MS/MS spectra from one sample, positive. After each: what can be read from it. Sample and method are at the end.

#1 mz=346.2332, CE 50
56.0495 = 17% = C3H6N+, 69.0698 = 8% = C5H9+, 70.0651 = 11% = C4H8N+, 74.0599 = 56% = C3H8NO+, 84.0445 = 7% = C4H6NO+, 86.0963 = 100% = C5H12N+, 101.0706 = 23% = C4H9N2O+, 132.1018 = 5% = C6H14NO2+, 142.1228 = 15% = C8H16NO+, 143.1186 = 10% = C7H15N2O+, 187.1440 = 87% = C9H19N2O2+
ID: [M+H]+ of C16H31N3O5; a weak lead is Thr-Leu-Ile, CCC(C)C(NC(=O)C(CC(C)C)NC(=O)C(N)C(C)O)C(=O)O or something close to it. Likely class: Polypeptides. Observed at 3.4 min.
Candidates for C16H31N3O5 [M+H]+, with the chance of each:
- Thr-Ile-Ile, CCC(C)C(NC(=O)C(NC(=O)C(N)C(C)O)C(C)CC)C(=O)O 0.13
- Thr-Ile-Leu, CCC(C)C(NC(=O)C(N)C(C)O)C(=O)NC(CC(C)C)C(=O)O 0.07
- Thr-Leu-Ile, CCC(C)C(NC(=O)C(CC(C)C)NC(=O)C(N)C(C)O)C(=O)O 0.05
- not listed 0.75

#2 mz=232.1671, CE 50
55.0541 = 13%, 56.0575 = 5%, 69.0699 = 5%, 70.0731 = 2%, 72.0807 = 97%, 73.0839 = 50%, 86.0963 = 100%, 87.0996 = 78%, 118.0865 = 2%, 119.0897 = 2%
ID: Small ions: 86.0963 C5H12N+, 72.0807 C4H10N+, 55.0541 C4H7+. Possible markers: 86.0963 (leucine or isoleucine immonium). No confident formula. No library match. The spectrum may be mixed. Observed at 3.4 min.

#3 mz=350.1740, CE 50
55.0543 = 10% = C4H7+, 56.0495 = 21% = C3H6N+, 59.0388 = 6%, 72.0806 = 68% = C4H10N+, 74.0601 = 31% = C3H8NO+, 101.0710 = 21% = C4H9N2O+, 102.0624 = 7%, 120.0807 = 21% = C8H10N+, 128.1074 = 10% = C7H14NO+, 138.0520 = 32%, 173.1284 = 100% = C8H17N2O2+, 191.1183 = 6% = C11H15N2O+, 191.8787 = 6%, 253.1521 = 48%
ID: Best ion formula, uncertain: C14H28N3O5S+. Observed at 3.4 min.
Candidates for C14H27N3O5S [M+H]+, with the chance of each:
- Thr-Val-Met, CSCCC(NC(=O)C(NC(=O)C(N)C(C)O)C(C)C)C(=O)O 0.30
- not listed 0.70

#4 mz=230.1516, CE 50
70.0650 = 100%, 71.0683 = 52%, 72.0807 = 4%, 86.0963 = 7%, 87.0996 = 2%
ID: Small ions: 86.0963 C5H12N+, 70.0650 C4H8N+. Possible markers: 70.0650 (proline immonium). No confident formula. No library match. The spectrum may be mixed. Observed at 3.4 min.

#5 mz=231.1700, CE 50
55.0541 = 9% = C4H7+, 69.0697 = 5% = C5H9+, 72.0806 = 73% = C4H10N+, 86.0963 = 100% = C5H12N+, 118.0865 = 2%
ID: [M+H]+ of C11H22N2O3; a weak lead is ValylIsoleucine, CCC(C)C(NC(=O)C(N)C(C)C)C(=O)O or something close to it. Likely class: Carboxylic acids and derivatives. Observed at 3.4 min.

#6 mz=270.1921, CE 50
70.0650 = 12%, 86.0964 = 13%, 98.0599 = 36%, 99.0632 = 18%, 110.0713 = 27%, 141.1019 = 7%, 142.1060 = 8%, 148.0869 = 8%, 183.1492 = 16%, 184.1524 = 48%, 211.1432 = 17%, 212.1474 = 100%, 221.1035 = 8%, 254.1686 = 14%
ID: The ion is C12H24N5O2+. A better scan would help confirm this. Much of the strong signal is not assigned to this ion. Observed at 3.4 min.

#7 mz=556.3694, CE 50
59.0415 = 13%, 70.0649 = 100% = C4H8N+, 72.0810 = 32% = C4H10N+, 86.0963 = 68% = C5H12N+
ID: Best ion formula, uncertain: C27H50N5O7+. A better scan would help confirm this. Observed at 3.4 min.

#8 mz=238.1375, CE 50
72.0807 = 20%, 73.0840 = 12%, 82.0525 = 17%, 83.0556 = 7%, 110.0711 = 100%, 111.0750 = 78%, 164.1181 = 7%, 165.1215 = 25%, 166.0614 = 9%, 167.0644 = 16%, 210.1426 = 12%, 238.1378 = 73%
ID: Mass differences fit CO to 210.1426. Small ions: 164.1181 C9H14N3+, 110.0711 C5H8N3+, 72.0807 C4H10N+. Possible markers: 110.0711 (histidine immonium). No confident formula. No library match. Observed at 3.4 min.

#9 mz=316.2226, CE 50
55.0542 = 7% = C4H7+, 72.0807 = 100% = C4H10N+, 86.0963 = 14% = C5H12N+, 171.1492 = 20% = C9H19N2O+
ID: [M+H]+ of C15H29N3O4; probably CC(C)C(N)C(=O)NC(C(=O)NC(C(=O)O)C(C)C)C(C)C or a near isomer. Likely class: Polypeptides. Observed at 3.4 min.
Candidates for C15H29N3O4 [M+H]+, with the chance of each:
- CC(C)C(N)C(=O)NC(C(=O)NC(C(=O)O)C(C)C)C(C)C 0.77
- not listed 0.23

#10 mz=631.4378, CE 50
70.0647 = 3%, 72.0807 = 100% = C4H10N+, 86.0964 = 11% = C5H12N+, 171.1492 = 32% = C9H19N2O+, 199.1435 = 19% = C10H19N2O2+, 199.1803 = 4%, 217.1548 = 4% = C10H21N2O3+, 227.1777 = 4%, 308.9558 = 3%, 572.2746 = 3%, 615.1547 = 4%
ID: Best ion formula, uncertain: C30H59N6O8+. Likely class: Polypeptides. Observed at 3.4 min.
Candidates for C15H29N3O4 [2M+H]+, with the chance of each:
- CC(C)C(N)C(=O)NC(C(=O)NC(C(=O)O)C(C)C)C(C)C 0.30
- not listed 0.70

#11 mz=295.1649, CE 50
86.0962 = 9% = C5H12N+, 91.0541 = 34% = C7H7+, 95.0605 = 8% = C5H7N2+, 110.0716 = 6%, 119.0491 = 19% = C8H7O+, 136.0756 = 100% = C8H10NO+, 138.1030 = 3%
ID: [M+H]+ of C15H22N2O4; a weak lead is H-Tyr-Ile-OH, CCC(C)C(NC(=O)C(N)Cc1ccc(O)cc1)C(=O)O or something close to it. Likely class: Carboxylic acids and derivatives. Observed at 3.4 min.
Candidates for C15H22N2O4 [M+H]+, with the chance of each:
- H-Tyr-Ile-OH, CCC(C)C(NC(=O)C(N)Cc1ccc(O)cc1)C(=O)O 0.26
- H-Tyr-Leu-OH, CC(C)CC(NC(=O)C(N)Cc1ccc(O)cc1)C(=O)O 0.07
- not listed 0.67

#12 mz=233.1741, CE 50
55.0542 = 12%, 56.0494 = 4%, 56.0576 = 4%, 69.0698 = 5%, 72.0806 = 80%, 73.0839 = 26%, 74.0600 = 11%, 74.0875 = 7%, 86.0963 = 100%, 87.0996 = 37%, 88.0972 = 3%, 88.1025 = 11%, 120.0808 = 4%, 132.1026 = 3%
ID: Small ions: 86.0963 C5H12N+, 72.0806 C4H10N+, 55.0542 C4H7+. Possible markers: 86.0963 (leucine or isoleucine immonium). No confident formula. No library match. The spectrum may be mixed. Observed at 3.4 min.

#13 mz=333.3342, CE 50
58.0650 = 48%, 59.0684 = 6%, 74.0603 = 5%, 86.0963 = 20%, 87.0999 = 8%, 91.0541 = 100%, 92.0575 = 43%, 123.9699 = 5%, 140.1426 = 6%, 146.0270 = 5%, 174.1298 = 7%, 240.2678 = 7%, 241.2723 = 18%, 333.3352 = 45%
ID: [M]+ of C23H42N; probably Benzyl-dimethyl-tetradecylammonium, CCCCCCCCCCCCCC[N+](C)(C)Cc1ccccc1 or a near isomer. Likely class: Benzene and substituted derivatives. The selected precursor is its M+1 isotope peak. The spectrum may be mixed. Observed at 3.4 min.

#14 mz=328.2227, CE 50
55.0543 = 4% = C4H7+, 56.8947 = 2%, 69.0698 = 6% = C5H9+, 70.0650 = 93% = C4H8N+, 72.0807 = 52% = C4H10N+, 86.0964 = 100% = C5H12N+, 116.0705 = 51% = C5H10NO2+, 169.1337 = 4%, 183.1484 = 2%, 185.1651 = 22% = C10H21N2O+, 213.1591 = 3%, 229.1545 = 11% = C11H21N2O3+ loss of C5H9NO
ID: [M+H]+ of C16H29N3O4; a weak lead is Leu-Val-Pro, CC(C)CC(N)C(=O)NC(C(=O)N1CCCC1C(=O)O)C(C)C or something close to it. Likely class: Carboxylic acids and derivatives. Observed at 3.4 min.
Candidates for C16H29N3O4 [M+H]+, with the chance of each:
- Ile-Val-Pro, CCC(C)C(N)C(=O)NC(C(=O)N1CCCC1C(=O)O)C(C)C 0.14
- Leu-Val-Pro, CC(C)CC(N)C(=O)NC(C(=O)N1CCCC1C(=O)O)C(C)C 0.06
- Val-Ile-Pro, CCC(C)C(NC(=O)C(N)C(C)C)C(=O)N1CCCC1C(=O)O 0.06
- not listed 0.74

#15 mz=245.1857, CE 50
69.0698 = 10% = C5H9+, 86.0963 = 100% = C5H12N+, 132.1021 = 2%
ID: [M+H]+ of C12H24N2O3; a weak lead is H-Leu-Ile-OH, CCC(C)C(NC(=O)C(N)CC(C)C)C(=O)O or something close to it. Likely class: Carboxylic acids and derivatives. Observed at 3.4 min.

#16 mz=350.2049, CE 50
56.0495 = 16% = C3H6N+, 72.0807 = 83% = C4H10N+, 74.0601 = 39% = C3H8NO+, 77.0083 = 7%, 101.0710 = 21% = C4H9N2O+, 110.0964 = 8% = C7H12N+, 120.0806 = 18% = C8H10N+, 128.1074 = 22% = C7H14NO+, 138.0526 = 37% = C5H9NNaO2+, 139.1308 = 8%, 173.1282 = 100% = C8H17N2O2+, 253.1527 = 48% = C11H22N2NaO3+ loss of C5H7NO, 350.2045 = 37% = C16H29N3NaO4+ precursor
ID: Best ion formula, uncertain: C16H29N3NaO4+. The spectrum may be mixed. Observed at 3.4 min.

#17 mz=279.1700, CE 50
70.0650 = 8% = C4H8N+, 86.0963 = 66% = C5H12N+, 93.0699 = 2%, 103.0542 = 8% = C8H7+, 120.0807 = 100% = C8H10N+, 166.0865 = 4%
ID: [M+H]+ of C15H22N2O3; a weak lead is H-Phe-Leu-OH, CC(C)CC(NC(=O)C(N)Cc1ccccc1)C(=O)O or something close to it. Likely class: Carboxylic acids and derivatives. Observed at 3.4 min.

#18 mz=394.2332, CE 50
55.0542 = 8% = C4H7+, 59.9207 = 3%, 66.0884 = 3%, 70.0651 = 6% = C4H8N+, 72.0807 = 72% = C4H10N+, 86.0963 = 100% = C5H12N+, 119.0496 = 4%, 136.0757 = 19% = C8H10NO+, 145.1213 = 3%, 182.0793 = 3%, 185.1649 = 26% = C10H21N2O+, 202.1102 = 3%, 217.9557 = 3%, 273.2731 = 3%
ID: [M+H]+ of C20H31N3O5; a weak lead is Leu-Val-Tyr, CC(C)CC(N)C(=O)NC(C(=O)NC(Cc1ccc(O)cc1)C(=O)O)C(C)C or something close to it. Likely class: Polypeptides. Observed at 3.4 min.
Candidates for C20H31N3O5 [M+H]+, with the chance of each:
- Leu-Val-Tyr, CC(C)CC(N)C(=O)NC(C(=O)NC(Cc1ccc(O)cc1)C(=O)O)C(C)C 0.41
- Ile-Val-Tyr, CCC(C)C(N)C(=O)NC(C(=O)NC(Cc1ccc(O)cc1)C(=O)O)C(C)C 0.12
- not listed 0.47

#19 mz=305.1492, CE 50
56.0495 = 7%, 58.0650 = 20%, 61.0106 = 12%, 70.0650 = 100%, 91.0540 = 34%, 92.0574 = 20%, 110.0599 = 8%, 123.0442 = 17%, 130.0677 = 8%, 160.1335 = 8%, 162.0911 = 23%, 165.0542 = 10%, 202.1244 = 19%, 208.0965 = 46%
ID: Candidate ion formulas, none certain: C16H21N2O4+ (score 0.63, explains 64%). The first would be C16H20N2O4 as [M+H]+. If C16H21N2O4+: assigned ions: 208.0965 C11H14NO3+, 165.0542 C9H9O3+, 162.0911 C10H12NO+, 123.0442 C7H7O2+, 110.0599 C6H8NO+, 91.0540 C7H7+, 70.0650 C4H8N+, 58.0650 C3H8N+, 56.0495 C3H6N+. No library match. Observed at 3.4 min.

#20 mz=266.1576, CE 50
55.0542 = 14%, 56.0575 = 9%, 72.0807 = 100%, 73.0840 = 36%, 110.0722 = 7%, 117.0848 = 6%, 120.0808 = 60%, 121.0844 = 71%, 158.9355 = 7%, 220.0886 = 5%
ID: [M+H]+ of C14H20N2O3; probably Valylphenylalanine, CC(C)C(N)C(=O)NC(Cc1ccccc1)C(=O)O or a near isomer. Likely class: Carboxylic acids and derivatives. The selected precursor is its M+1 isotope peak. Observed at 3.4 min.

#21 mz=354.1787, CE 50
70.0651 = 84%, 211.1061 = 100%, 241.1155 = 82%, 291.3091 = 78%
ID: The ion is C15H29KN3O4+. This ion alone may not settle the call. Observed at 3.4 min.

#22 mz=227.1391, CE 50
68.0494 = 11% = C4H6N+, 69.0699 = 12% = C5H9+, 70.0610 = 5%, 70.0650 = 30% = C4H8N+, 82.0654 = 4% = C5H8N+, 86.0964 = 100% = C5H12N+, 125.0708 = 6% = C6H9N2O+, 153.1382 = 11% = C9H17N2+ loss of C2H2O3, 174.9656 = 5%, 181.1338 = 9% = C10H17N2O+ loss of CH2O2, 227.1383 = 9% = C11H19N2O3+ precursor
ID: Likely formula C11H18N2O3 ([M+H]+, ion C11H19N2O3+). Likely class: Carboxylic acids and derivatives. The spectrum may be mixed. Observed at 3.4 min.
Candidates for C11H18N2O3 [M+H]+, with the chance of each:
- CC(C)CC1NC(=O)C2C(O)CCN2C1=O 0.06
- CCC(C)C1NC(=O)C2C(O)CCN2C1=O 0.06
- CC(C)CC1N=C(O)C2CCC(O)N2C1=O 0.05
- Staphyloamide A, CCC(C)C1NC(=O)C2(O)CCCN2C1=O 0.04
- not listed 0.79

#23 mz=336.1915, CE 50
55.0542 = 3%, 72.0807 = 44% = C4H10N+, 103.0543 = 4% = C8H7+, 120.0807 = 100% = C8H10N+, 189.1228 = 3%, 219.1491 = 12% = C13H19N2O+
ID: Likely formula C17H25N3O4 ([M+H]+, ion C17H26N3O4+). Observed at 3.4 min.
Candidates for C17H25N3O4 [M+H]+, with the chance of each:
- Phe-Val-Ala, CC(NC(=O)C(NC(=O)C(N)Cc1ccccc1)C(C)C)C(=O)O 0.30
- Val-Phe-Ala, CC(NC(=O)C(Cc1ccccc1)NC(=O)C(N)C(C)C)C(=O)O 0.09
- Val-Ala-Phe, CC(NC(=O)C(N)C(C)C)C(=O)NC(Cc1ccccc1)C(=O)O 0.04
- not listed 0.57

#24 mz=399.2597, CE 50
70.0650 = 100% = C4H8N+, 72.0807 = 14% = C4H10N+, 86.0964 = 3%, 143.1183 = 5% = C7H15N2O+, 183.1507 = 3%, 229.1547 = 24% = C11H21N2O3+
ID: [M+H]+ of C19H34N4O5; a weak lead is CCC(C)C(NC(=O)C1CCCN1C(=O)C(NC(=O)C(C)N)C(C)C)C(=O)O or something close to it. Observed at 3.4 min.
Candidates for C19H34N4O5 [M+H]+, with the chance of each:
- CCC(C)C(NC(=O)C1CCCN1C(=O)C(NC(=O)C(C)N)C(C)C)C(=O)O 0.30
- CC(C)CC(NC(=O)C1CCCN1C(=O)C(NC(=O)C(C)N)C(C)C)C(=O)O (in silico) 0.03
- not listed 0.67

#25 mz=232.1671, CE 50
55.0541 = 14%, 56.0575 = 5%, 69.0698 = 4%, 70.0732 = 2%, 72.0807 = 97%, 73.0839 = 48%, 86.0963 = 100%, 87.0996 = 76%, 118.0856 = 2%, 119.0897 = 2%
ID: Small ions: 86.0963 C5H12N+, 72.0807 C4H10N+, 55.0541 C4H7+. Possible markers: 86.0963 (leucine or isoleucine immonium). No confident formula. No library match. The spectrum may be mixed. Observed at 3.4 min.

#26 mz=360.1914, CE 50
70.0650 = 100% = C4H8N+, 72.0807 = 8% = C4H10N+, 84.0446 = 3%, 86.0963 = 15% = C5H12N+, 98.0602 = 3%, 120.0803 = 4%, 217.1329 = 2%, 263.1389 = 16% = C14H19N2O3+ loss of C5H7NO
ID: [M+H]+ of C19H25N3O4; probably Pro-Pro-Phe, O=C(O)C(Cc1ccccc1)NC(=O)C1CCCN1C(=O)C1CCCN1 or a near isomer. Likely class: Polypeptides. Observed at 3.4 min.
Candidates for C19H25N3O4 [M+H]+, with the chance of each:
- Pro-Pro-Phe, O=C(O)C(Cc1ccccc1)NC(=O)C1CCCN1C(=O)C1CCCN1 0.73
- not listed 0.27

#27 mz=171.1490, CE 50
55.0542 = 15% = C4H7+, 72.0807 = 100% = C4H10N+ loss of C5H9NO
ID: Likely formula C9H18N2O ([M+H]+, ion C9H19N2O+). Likely class: Carboxylic acids and derivatives. Observed at 3.4 min.
Candidates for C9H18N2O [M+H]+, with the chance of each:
- CC(C)C(N)C(=O)N1CCCC1 0.27
- not listed 0.73

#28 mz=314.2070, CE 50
70.0650 = 100% = C4H8N+, 72.0807 = 15% = C4H10N+, 84.0806 = 3%, 86.0965 = 2%, 169.1333 = 20% = C9H17N2O+, 197.1294 = 3%
ID: [M+H]+ of C15H27N3O4; a weak lead is Pro-Val-Val, CC(C)C(NC(=O)C(NC(=O)C1CCCN1)C(C)C)C(=O)O or something close to it. Observed at 3.4 min.
Candidates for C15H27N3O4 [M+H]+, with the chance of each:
- Pro-Val-Val, CC(C)C(NC(=O)C(NC(=O)C1CCCN1)C(C)C)C(=O)O 0.67
- not listed 0.33

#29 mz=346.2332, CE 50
56.0495 = 23% = C3H6N+, 58.0652 = 6% = C3H8N+, 69.0698 = 8% = C5H9+, 70.0651 = 13% = C4H8N+, 74.0600 = 48% = C3H8NO+, 84.0444 = 5% = C4H6NO+, 86.0963 = 100% = C5H12N+, 98.0893 = 5%, 101.0709 = 26% = C4H9N2O+, 142.1227 = 19% = C8H16NO+, 162.9668 = 5%, 187.1441 = 85% = C9H19N2O2+
ID: [M+H]+ of C16H31N3O5; a weak lead is Thr-Leu-Ile, CCC(C)C(NC(=O)C(CC(C)C)NC(=O)C(N)C(C)O)C(=O)O or something close to it. Likely class: Polypeptides. Observed at 3.4 min.
Candidates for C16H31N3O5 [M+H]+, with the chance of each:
- Thr-Ile-Ile, CCC(C)C(NC(=O)C(NC(=O)C(N)C(C)O)C(C)CC)C(=O)O 0.13
- Thr-Ile-Leu, CCC(C)C(NC(=O)C(N)C(C)O)C(=O)NC(CC(C)C)C(=O)O 0.07
- Thr-Leu-Ile, CCC(C)C(NC(=O)C(CC(C)C)NC(=O)C(N)C(C)O)C(=O)O 0.05
- not listed 0.75

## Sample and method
Organism: Escherichia coli
MS platform: Thermo Orbitrap Exploris 240
Strain: clinical isolate
Time: 2 h
Treatment: untreated growth control
Material: culture supernatant
This injection: timepoint: 2h
Project: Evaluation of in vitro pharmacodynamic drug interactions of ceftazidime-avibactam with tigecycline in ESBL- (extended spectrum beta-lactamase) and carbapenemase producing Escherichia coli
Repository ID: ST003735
